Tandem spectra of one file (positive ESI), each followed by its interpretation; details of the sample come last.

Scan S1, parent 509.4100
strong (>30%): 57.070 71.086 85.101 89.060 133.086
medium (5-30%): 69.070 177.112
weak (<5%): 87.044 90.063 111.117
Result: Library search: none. No confident formula. Small ions: 89.060 C4H9O2+, 85.101 C6H13+, 71.086 C5H11+, 69.070 C5H9+, 57.070 C4H9+. Commonly read as 89.060 (polyethylene glycol unit), though other structures fit. It comes off at 4.6 min.

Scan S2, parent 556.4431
strong (>30%): 89.060 [C4H9O2+] 133.086 [C6H13O3+]
medium (5-30%): 57.070 [C4H9+] 71.086 [C5H11+] 73.065 [C4H9O+] 85.101 [C6H13+] 87.044 [C4H7O2+] 117.091 [C6H13O2+] 177.112 [C8H17O4+]
weak (<5%): 257.247 [C16H33O2+]
Result: [M+NH4]+ of C28H58O9; probably Octaethylene glycol monododecyl ether, CCCCCCCCCCCCOCCOCCOCCOCCOCCOCCOCCOCCO or a near isomer. Likely class: Organooxygen compounds. It comes off at 4.6 min.
Chance of each structure for C28H58O9 [M+NH4]+: Octaethylene glycol monododecyl ether, CCCCCCCCCCCCOCCOCCOCCOCCOCCOCCOCCOCCO (0.74); something else (0.26)

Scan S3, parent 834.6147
strong (>30%): 57.070 [C4H9+] 71.086 [C5H11+] 89.060 [C4H9O2+] 133.086 [C6H13O3+]
medium (5-30%): 73.065 [C4H9O+] 85.101 [C6H13+] 87.044 [C4H7O2+] 117.091 [C6H13O2+] 177.112 [C8H17O4+]
weak (<5%): 99.117
Result: C41H88NO15+; most likely C41H84O15 as [M+NH4]+. No structure assigned. It comes off at 4.6 min.
Chance of each structure for C41H84O15 [M+NH4]+: CCCCCCCCCCCCCOCCOCCOCCOCCOCCOCCOCCOCCOCCOCCOCCOCCOCCOCCO (0.28); CC(C)CCCCCCCCCCOCCOCCOCCOCCOCCOCCOCCOCCOCCOCCOCCOCCOCCOCCO (0.06); something else (0.66)

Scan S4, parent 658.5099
strong (>30%): 57.070 [C4H9+] 71.086 [C5H11+] 89.060 [C4H9O2+] 133.086 [C6H13O3+]
medium (5-30%): 73.065 [C4H9O+] 85.101 [C6H13+] 87.044 [C4H7O2+] 117.091 [C6H13O2+] 177.112 [C8H17O4+]
weak (<5%): 99.117 [C7H15+]
Result: [M+NH4]+ of C33H68O11; a weak lead is C13-Alcohol-10-ethoxylate, CCCCCCCCCCCCCOCCOCCOCCOCCOCCOCCOCCOCCOCCOCCO or something close to it. Likely class: Organooxygen compounds. It comes off at 4.7 min.
Chance of each structure for C33H68O11 [M+NH4]+: C13-Alcohol-10-ethoxylate, CCCCCCCCCCCCCOCCOCCOCCOCCOCCOCCOCCOCCOCCOCCO (0.38); CC(C)CCCCCCCCCCOCCOCCOCCOCCOCCOCCOCCOCCOCCOCCO (0.04); something else (0.58)

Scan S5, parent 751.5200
strong (>30%): 751.518 [C37H76NaO13+ precursor]
medium (5-30%): 71.086 [C5H11+] 73.029 [C3H5O2+] 89.060 [C4H9O2+] 133.086 [C6H13O3+]
weak (<5%): 57.070 [C4H9+] 85.101 [C6H13+] 87.044 [C4H7O2+] 90.063 291.232
Result: C37H76NaO13+; most likely C37H76O13 as [M+Na]+. No structure assigned. This ion alone may not settle the call. It comes off at 4.7 min.

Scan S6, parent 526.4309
strong (>30%): 57.070 [C4H9+] 71.086 [C5H11+] 89.060 133.086
medium (5-30%): 85.101 [C6H13+] 177.112 327.201 [C14H31O8+] 509.405 [C27H57O8+]
weak (<5%): 73.065 [C4H9O+] 117.091 [C6H13O2+]
Result: [M+NH4]+ of C27H56O8; a weak lead is CCCCCCCCCCCCCOCCOCCOCCOCCOCCOCCOCCO or something close to it. It comes off at 4.7 min.
Chance of each structure for C27H56O8 [M+NH4]+: CCCCCCCCCCCCCOCCOCCOCCOCCOCCOCCOCCO (0.69); CC(C)CCCCCCCCCCOCCOCCOCCOCCOCCOCCOCCO (0.04); something else (0.27)

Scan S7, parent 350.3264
strong (>30%): 57.070 [C4H9+] 71.086 [C5H11+] 85.101 [C6H13+] 89.060 151.097 [C6H15O4+]
medium (5-30%): 107.070 [C4H11O3+] 133.086 152.100 333.300 [C19H41O4+]
weak (<5%): 99.117 [C7H15+]
Result: [M+NH4]+ of C19H40O4; a weak lead is 2-[2-(2-tridecoxyethoxy)ethoxy]ethanol, CCCCCCCCCCCCCOCCOCCOCCO or something close to it. Likely class: Organooxygen compounds. It comes off at 4.8 min.
Chance of each structure for C19H40O4 [M+NH4]+: 2-[2-(2-tridecoxyethoxy)ethoxy]ethanol, CCCCCCCCCCCCCOCCOCCOCCO (0.59); 2-[2-[2-(11-methyldodecoxy)ethoxy]ethoxy]ethanol, CC(C)CCCCCCCCCCOCCOCCOCCO (0.07); something else (0.34)

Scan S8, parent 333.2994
strong (>30%): 57.070 [C4H9+] 71.086 [C5H11+] 85.101 [C6H13+] 89.060 151.097 [C6H15O4+]
medium (5-30%): 133.086 149.060
weak (<5%): 90.063 107.070 [C4H11O3+]
Result: [M+H]+ of C19H40O4; a weak lead is 2-[2-(2-tridecoxyethoxy)ethoxy]ethanol, CCCCCCCCCCCCCOCCOCCOCCO or something close to it. Likely class: Organooxygen compounds. It comes off at 4.8 min.
Chance of each structure for C19H40O4 [M+H]+: 2-[2-(2-tridecoxyethoxy)ethoxy]ethanol, CCCCCCCCCCCCCOCCOCCOCCO (0.65); 2-[2-[2-(11-methyldodecoxy)ethoxy]ethoxy]ethanol, CC(C)CCCCCCCCCCOCCOCCOCCO (0.04); something else (0.31)

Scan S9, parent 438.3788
strong (>30%): 89.060 133.086 239.149 [C10H23O6+]
medium (5-30%): 57.070 [C4H9+] 71.086 [C5H11+] 85.101 [C6H13+] 177.112 421.353 [C23H49O6+]
weak (<5%): 90.063 151.097 [C6H15O4+]
Result: C23H52NO6+; most likely C23H48O6 as [M+NH4]+. No structure assigned. Likely class: Organooxygen compounds. It comes off at 4.8 min.
Chance of each structure for C23H48O6 [M+NH4]+: 2-[2-[2-[2-(2-tridecoxyethoxy)ethoxy]ethoxy]ethoxy]ethanol, CCCCCCCCCCCCCOCCOCCOCCOCCOCCO (0.30); CCCCCCCCCCCC(C)OCCOCCOCCOCCOCCO (in silico) (0.07); something else (0.63)

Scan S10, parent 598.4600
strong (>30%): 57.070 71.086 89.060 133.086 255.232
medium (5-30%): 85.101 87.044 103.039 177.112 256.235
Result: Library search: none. No confident formula. Small ions: 103.039 C4H7O3+, 89.060 C4H9O2+, 87.044 C4H7O2+, 85.101 C6H13+, 71.086 C5H11+, 57.070 C4H9+. Commonly read as 89.060 (polyethylene glycol unit), though other structures fit. It comes off at 4.8 min.

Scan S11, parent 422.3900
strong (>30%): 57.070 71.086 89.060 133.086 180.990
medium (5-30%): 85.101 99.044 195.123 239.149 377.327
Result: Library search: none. No confident formula. Small ions: 89.060 C4H9O2+, 85.101 C6H13+, 71.086 C5H11+, 57.070 C4H9+. Commonly read as 89.060 (polyethylene glycol unit), though other structures fit. It comes off at 4.9 min.

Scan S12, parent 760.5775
strong (>30%): 57.070 [C4H9+] 71.086 [C5H11+] 89.060 [C4H9O2+] 133.086 [C6H13O3+]
medium (5-30%): 73.065 [C4H9O+] 85.101 [C6H13+] 87.044 [C4H7O2+] 117.091 [C6H13O2+] 177.112 [C8H17O4+]
weak (<5%): 131.070
Result: C38H82NO13+; most likely C38H78O13 as [M+NH4]+. No structure assigned. It comes off at 4.9 min.
Chance of each structure for C38H78O13 [M+NH4]+: CCCCCCCCCCCCCCOCCOCCOCCOCCOCCOCCOCCOCCOCCOCCOCCOCCO (0.30); something else (0.70)

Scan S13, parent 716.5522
strong (>30%): 57.070 [C4H9+] 71.086 [C5H11+] 89.060 [C4H9O2+] 133.086 [C6H13O3+]
medium (5-30%): 73.065 [C4H9O+] 85.101 [C6H13+] 87.044 [C4H7O2+] 117.091 [C6H13O2+] 177.112 [C8H17O4+]
weak (<5%): 99.117
Result: [M+NH4]+ of C36H74O12; a weak lead is CCCCCCCCCCCCCCOCCOCCOCCOCCOCCOCCOCCOCCOCCOCCOCCO or something close to it. It comes off at 4.9 min.
Chance of each structure for C36H74O12 [M+NH4]+: CCCCCCCCCCCCCCOCCOCCOCCOCCOCCOCCOCCOCCOCCOCCOCCO (0.56); something else (0.44)

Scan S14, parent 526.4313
strong (>30%): 89.060 133.086
medium (5-30%): 57.070 [C4H9+] 71.086 [C5H11+] 85.101 [C6H13+] 87.044 [C4H7O2+] 177.112 327.201 [C14H31O8+] 509.404 [C27H57O8+]
weak (<5%): 134.089
Result: [M+NH4]+ of C27H56O8; a weak lead is CCCCCCCCCCCCCOCCOCCOCCOCCOCCOCCOCCO or something close to it. Likely class: Organooxygen compounds. It comes off at 4.9 min.
Chance of each structure for C27H56O8 [M+NH4]+: CCCCCCCCCCCCCOCCOCCOCCOCCOCCOCCOCCO (0.69); CC(C)CCCCCCCCCCOCCOCCOCCOCCOCCOCCOCCO (0.04); something else (0.27)

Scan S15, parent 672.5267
strong (>30%): 57.070 [C4H9+] 71.086 [C5H11+] 89.060 [C4H9O2+] 133.086 [C6H13O3+]
medium (5-30%): 73.065 [C4H9O+] 85.101 [C6H13+] 87.044 [C4H7O2+] 117.091 [C6H13O2+] 177.112 [C8H17O4+]
weak (<5%): 99.117 [C7H15+]
Result: [M+NH4]+ of C34H70O11; a weak lead is CCCCCCCCCCCCCCOCCOCCOCCOCCOCCOCCOCCOCCOCCOCCO or something close to it. Likely class: Organooxygen compounds. It comes off at 4.9 min.
Chance of each structure for C34H70O11 [M+NH4]+: CCCCCCCCCCCCCCOCCOCCOCCOCCOCCOCCOCCOCCOCCOCCO (0.59); something else (0.41)

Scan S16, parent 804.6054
strong (>30%): 89.060 [C4H9O2+] 133.086 [C6H13O3+]
medium (5-30%): 57.070 [C4H9+] 59.050 [C3H7O+] 71.086 [C5H11+] 73.065 [C4H9O+] 85.101 [C6H13+] 87.044 [C4H7O2+] 117.091 [C6H13O2+] 177.112 [C8H17O4+]
Result: [M+NH4]+ of C40H82O14; a weak lead is CCCCCCCCCCCCCCOCCOCCOCCOCCOCCOCCOCCOCCOCCOCCOCCOCCOCCO or something close to it. Likely class: Organooxygen compounds. It comes off at 4.9 min.
Chance of each structure for C40H82O14 [M+NH4]+: CCCCCCCCCCCCCCOCCOCCOCCOCCOCCOCCOCCOCCOCCOCCOCCOCCOCCO (0.52); something else (0.48)

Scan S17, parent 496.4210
strong (>30%): 57.070 [C4H9+] 71.086 [C5H11+] 89.060 133.086
medium (5-30%): 85.101 [C6H13+] 177.112 283.174 [C12H27O7+] 479.394 [C26H55O7+]
weak (<5%): 90.063 480.397
Result: [M+NH4]+ of C26H54O7; a weak lead is 3,6,9,12,15,18-Hexaoxadotriacontan-1-ol, CCCCCCCCCCCCCCOCCOCCOCCOCCOCCOCCO or something close to it. Likely class: Organooxygen compounds. It comes off at 5.0 min.
Chance of each structure for C26H54O7 [M+NH4]+: 3,6,9,12,15,18-Hexaoxadotriacontan-1-ol, CCCCCCCCCCCCCCOCCOCCOCCOCCOCCOCCO (0.58); something else (0.42)

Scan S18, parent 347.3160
strong (>30%): 57.070 [C4H9+] 71.086 [C5H11+] 85.101 [C6H13+] 89.060 151.097 [C6H15O4+]
medium (5-30%): 87.044 [C4H7O2+] 131.070 [C6H11O3+] 133.086
weak (<5%): 90.063 107.070 [C4H11O3+]
Result: [M+H]+ of C20H42O4; a weak lead is 2-[2-(2-tetradecoxyethoxy)ethoxy]ethanol, CCCCCCCCCCCCCCOCCOCCOCCO or something close to it. Likely class: Organooxygen compounds. It comes off at 5.0 min.
Chance of each structure for C20H42O4 [M+H]+: 2-[2-(2-tetradecoxyethoxy)ethoxy]ethanol, CCCCCCCCCCCCCCOCCOCCOCCO (0.70); something else (0.30)

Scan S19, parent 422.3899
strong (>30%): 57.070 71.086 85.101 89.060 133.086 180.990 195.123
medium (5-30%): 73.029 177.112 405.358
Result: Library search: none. No confident formula. Small ions: 89.060 C4H9O2+, 85.101 C6H13+, 73.029 C3H5O2+, 71.086 C5H11+, 57.070 C4H9+. Commonly read as 89.060 (polyethylene glycol unit), though other structures fit. It comes off at 5.0 min.

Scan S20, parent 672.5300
strong (>30%): 57.070 [C4H9+] 59.050 [C3H7O+] 71.086 [C5H11+] 87.044 [C4H7O2+] 89.060 [C4H9O2+] 133.086 [C6H13O3+]
medium (5-30%): 81.070 [C6H9+] 85.101 [C6H13+] 95.085 [C7H11+] 177.112 [C8H17O4+]
Result: Best ion formula, uncertain: C34H74NO11+. A better scan would help confirm this. It comes off at 5.1 min.
Chance of each structure for C34H70O11 [M+NH4]+: CCCCCCCCCCCCCCOCCOCCOCCOCCOCCOCCOCCOCCOCCOCCO (0.27); CCCCCCCCOCCOCCOCCOCCOCCOCCOCCOCCOCCOCCOCCCCCC (0.05); CCCCCCCOCCOCCOCCOCCOCCOCCOCCOCCOCCOCCOCCCCCCC (0.03); something else (0.65)

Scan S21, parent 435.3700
strong (>30%): 57.070 [C4H9+] 71.086 [C5H11+] 85.101 [C6H13+] 87.044 [C4H7O2+] 89.060 133.086
medium (5-30%): 151.096 [C6H15O4+] 195.123 [C8H19O5+] 367.189 391.342 [C22H47O5+]
Result: Best ion formula, uncertain: C24H51O6+. It comes off at 5.1 min.
Chance of each structure for C24H50O6 [M+H]+: CCCCCCCCCCCCCCOCCOCCOCCOCCOCCO (0.43); something else (0.57)

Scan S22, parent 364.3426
strong (>30%): 57.070 [C4H9+] 71.086 [C5H11+] 89.060 151.097 [C6H15O4+]
medium (5-30%): 59.050 [C3H7O+] 85.101 [C6H13+] 103.075 [C5H11O2+] 133.086 165.112 [C7H17O4+] 347.316 [C20H43O4+]
Result: [M+NH4]+ of C20H42O4; a weak lead is 2-[2-(2-tetradecoxyethoxy)ethoxy]ethanol, CCCCCCCCCCCCCCOCCOCCOCCO or something close to it. Likely class: Organooxygen compounds. It comes off at 5.2 min.
Chance of each structure for C20H42O4 [M+NH4]+: 2-[2-(2-tetradecoxyethoxy)ethoxy]ethanol, CCCCCCCCCCCCCCOCCOCCOCCO (0.69); something else (0.31)

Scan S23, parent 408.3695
strong (>30%): 57.070 [C4H9+] 59.050 [C3H7O+] 71.086 [C5H11+] 85.101 [C6H13+] 89.060 103.075 [C5H11O2+] 133.086 142.939 209.138 [C9H21O5+] 367.189
Result: C22H50NO5+; most likely C22H46O5 as [M+NH4]+. No structure assigned. Likely class: Organooxygen compounds. It comes off at 5.2 min.

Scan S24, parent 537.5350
strong (>30%): 281.295 [C18H37N2+] 282.278 [C18H36NO+]
medium (5-30%): 283.282 299.305 [C18H39N2O+] 300.308 537.535 [C34H69N2O2+ precursor]
weak (<5%): 89.060
Result: [M+H]+ of C34H68N2O2; a weak lead is N-[2-(hexadecanoylamino)ethyl]hexadecanamide, CCCCCCCCCCCCCCCC(=O)NCCNC(=O)CCCCCCCCCCCCCCC or something close to it. Likely class: Fatty Acyls. It comes off at 5.4 min.
Chance of each structure for C34H68N2O2 [M+H]+: N-[2-(hexadecanoylamino)ethyl]hexadecanamide, CCCCCCCCCCCCCCCC(=O)NCCNC(=O)CCCCCCCCCCCCCCC (0.68); something else (0.32)

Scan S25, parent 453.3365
strong (>30%): 453.336 [C30H45O3+ precursor]
medium (5-30%): 57.070 [C4H9+] 71.086 [C5H11+] 81.070 [C6H9+] 89.060 95.085 [C7H11+] 121.101 [C9H13+] 133.085 435.326 [C30H43O2+]
weak (<5%): 93.070 [C7H9+]
Result: Composition C30H45O3+; not identified further. A better scan would help confirm this. It comes off at 5.5 min.

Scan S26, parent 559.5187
strong (>30%): 559.517 [C34H68N2NaO2+ precursor]
medium (5-30%): 57.070 [C4H9+] 71.086 [C5H11+] 81.070 [C6H9+] 85.101 [C6H13+] 89.060 133.086
weak (<5%): 95.049 [C6H7O+] 95.085 [C7H11+] 197.081
Result: Best ion formula, uncertain: C34H68N2NaO2+. This ion alone may not settle the call. It comes off at 5.6 min.

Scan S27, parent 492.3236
strong (>30%): 143.107 251.046 [C12H12O4P+] 307.109 [C16H20O4P+] 363.172 [C20H28O4P+] 419.235 [C24H36O4P+]
medium (5-30%): 57.070 [C4H9+] 308.112 364.175 420.239 475.297 [C28H44O4P+]
Result: Tentatively bis(2,4-ditert-butylphenyl) hydrogen phosphate, CC(C)(C)c1ccc(OP(=O)(O)Oc2ccc(C(C)(C)C)cc2C(C)(C)C)c(C(C)(C)C)c1 (C28H43O4P, [M+NH4]+). Likely class: Organic phosphoric acids and derivatives. It comes off at 5.6 min.
Chance of each structure for C28H43O4P [M+NH4]+: bis(2,4-ditert-butylphenyl) hydrogen phosphate, CC(C)(C)c1ccc(OP(=O)(O)Oc2ccc(C(C)(C)C)cc2C(C)(C)C)c(C(C)(C)C)c1 (0.63); bis(2,6-ditert-butylphenyl) hydrogen phosphate, CC(C)(C)c1cccc(C(C)(C)C)c1OP(=O)(O)Oc1c(C(C)(C)C)cccc1C(C)(C)C (0.04); bis(3,5-ditert-butylphenyl) hydrogen phosphate, CC(C)(C)c1cc(OP(=O)(O)Oc2cc(C(C)(C)C)cc(C(C)(C)C)c2)cc(C(C)(C)C)c1 (0.03); something else (0.30)

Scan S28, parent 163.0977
strong (>30%): 54.034 [C3H4N+] 81.045 [C4H5N2+] 82.053 105.034 122.071 [C6H8N3+] 123.079 [C6H9N3+•] 163.098 [C8H11N4+ precursor]
medium (5-30%): 121.016 123.012 139.027
Result: Composition C8H11N4+; not identified further. It comes off at 5.7 min.

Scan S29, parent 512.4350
strong (>30%): 81.070 [C6H9+] 99.044 [C5H7O2+] 109.065 [C7H9O+] 151.075 [C9H11O2+] 163.112 [C11H15O+] 175.075 [C11H11O2+] 193.086 [C11H13O3+]
medium (5-30%): 95.086 [C7H11+] 145.101 [C11H13+] 211.096 [C11H15O4+]
Result: Best ion formula, uncertain: C30H58NO5+. A better scan would help confirm this. It comes off at 5.7 min.

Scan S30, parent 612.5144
strong (>30%): 69.070 [C5H9+] 81.070 [C6H9+] 95.086 [C7H11+] 107.086 [C8H11+] 109.102 [C8H13+] 121.101 [C9H13+] 153.091 [C9H13O2+] 183.102 [C10H15O3+] 277.217 [C18H29O2+] 279.231 [C18H31O2+]
Result: Best ion formula, uncertain: C36H70NO6+. It comes off at 5.7 min.

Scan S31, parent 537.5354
strong (>30%): 281.295 [C18H37N2+] 282.278 [C18H36NO+]
medium (5-30%): 283.282 299.305 [C18H39N2O+] 537.534 [C34H69N2O2+ precursor]
weak (<5%): 151.075 300.308
Result: [M+H]+ of C34H68N2O2; a weak lead is N-[2-(hexadecanoylamino)ethyl]hexadecanamide, CCCCCCCCCCCCCCCC(=O)NCCNC(=O)CCCCCCCCCCCCCCC or something close to it. Likely class: Fatty Acyls. It comes off at 5.7 min.
Chance of each structure for C34H68N2O2 [M+H]+: N-[2-(hexadecanoylamino)ethyl]hexadecanamide, CCCCCCCCCCCCCCCC(=O)NCCNC(=O)CCCCCCCCCCCCCCC (0.68); something else (0.32)

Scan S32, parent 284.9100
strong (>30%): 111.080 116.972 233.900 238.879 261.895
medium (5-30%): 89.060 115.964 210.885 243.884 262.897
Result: Likely inorganic or metal-containing ion. It comes off at 5.8 min.

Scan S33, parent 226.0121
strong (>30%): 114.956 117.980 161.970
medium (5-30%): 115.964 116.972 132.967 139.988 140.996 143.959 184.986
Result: Likely inorganic or metal-containing ion. It comes off at 5.9 min.

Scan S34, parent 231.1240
strong (>30%): 83.061 [C4H7N2+] 150.066 [C7H8N3O+] 165.962 231.124 [C12H15N4O+ precursor]
medium (5-30%): 107.060 [C6H7N2+] 121.973 130.025 148.087 [C8H10N3+] 167.962 173.031
Result: C12H15N4O+; most likely C12H14N4O as [M+H]+. No structure assigned. A better scan would help confirm this. It comes off at 5.9 min.

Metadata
Sample origin: Homo sapiens
MS platform: Q Exactive
Method: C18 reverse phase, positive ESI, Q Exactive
Material: arm skin swab
Extract: ethanol-water (9:1)
Time: day 6
Keywords: SEED, untargeted metabolomics, fecal
Repository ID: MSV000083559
